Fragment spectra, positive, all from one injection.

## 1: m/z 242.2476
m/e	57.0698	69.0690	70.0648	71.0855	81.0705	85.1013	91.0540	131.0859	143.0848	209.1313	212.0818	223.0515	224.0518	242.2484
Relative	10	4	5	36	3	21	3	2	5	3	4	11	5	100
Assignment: Ion formula probably C15H32NO+. Confidence 0.86. tR 1772 s.
Annotated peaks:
  57.0698 = C4H9+ loss of C11H23NO
  70.0648 = C4H8N+ loss of C11H24O
  71.0855 = C5H11+ loss of C10H21NO
  81.0705 = C6H9+ loss of C9H23NO
  85.1013 = C6H13+ loss of C9H19NO
  242.2484 = C15H32NO+ (precursor)

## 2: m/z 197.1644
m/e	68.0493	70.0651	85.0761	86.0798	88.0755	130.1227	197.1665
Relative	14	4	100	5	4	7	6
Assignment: Likely formula C11H20N2O ([M+H]+, ion C11H21N2O+). Confidence 0.89. tR 1781 s.
Possible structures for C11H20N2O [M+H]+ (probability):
  N-(but-2-enylideneamino)heptanamide, CC=CC=NNC(=O)CCCCCC: 21%
  CCCCCCC(=O)NC(=N)C1CC1 (in silico): 3%
  not listed: 76%
Annotated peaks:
  68.0493 = C4H6N+ loss of C7H15NO
  85.0761 = C4H9N2+ loss of C7H12O
  88.0755 = C4H10NO+ loss of C7H11N
  130.1227 = C7H16NO+ loss of C4H5N
  197.1665 = C11H21N2O+ (precursor)

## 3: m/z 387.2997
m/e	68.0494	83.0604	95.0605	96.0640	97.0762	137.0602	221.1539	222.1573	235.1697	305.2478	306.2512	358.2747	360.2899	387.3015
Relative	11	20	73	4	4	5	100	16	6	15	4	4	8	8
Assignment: Likely formula C24H38N2O2 ([M+H]+, ion C24H39N2O2+). Confidence 0.76. tR 1784 s.
Annotated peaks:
  68.0494 = C4H6N+
  83.0604 = C4H7N2+
  95.0605 = C5H7N2+
  97.0762 = C5H9N2+
  137.0602 = C8H9O2+
  221.1539 = C14H21O2+ loss of C10H18N2
  235.1697 = C15H23O2+ loss of C9H16N2
  305.2478 = C20H33O2+ loss of C4H6N2
  358.2747 = C23H36NO2+ loss of CH3N
  360.2899 = C23H38NO2+ loss of HCN
  387.3015 = C24H39N2O2+ (precursor)

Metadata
Sample origin: Pseudomonas aurantiaca
Mass spectrometer: maXis
Preparation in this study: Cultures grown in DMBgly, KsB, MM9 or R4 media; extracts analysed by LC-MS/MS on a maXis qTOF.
Run details: medium: KsB; strain: PB-St2
Study: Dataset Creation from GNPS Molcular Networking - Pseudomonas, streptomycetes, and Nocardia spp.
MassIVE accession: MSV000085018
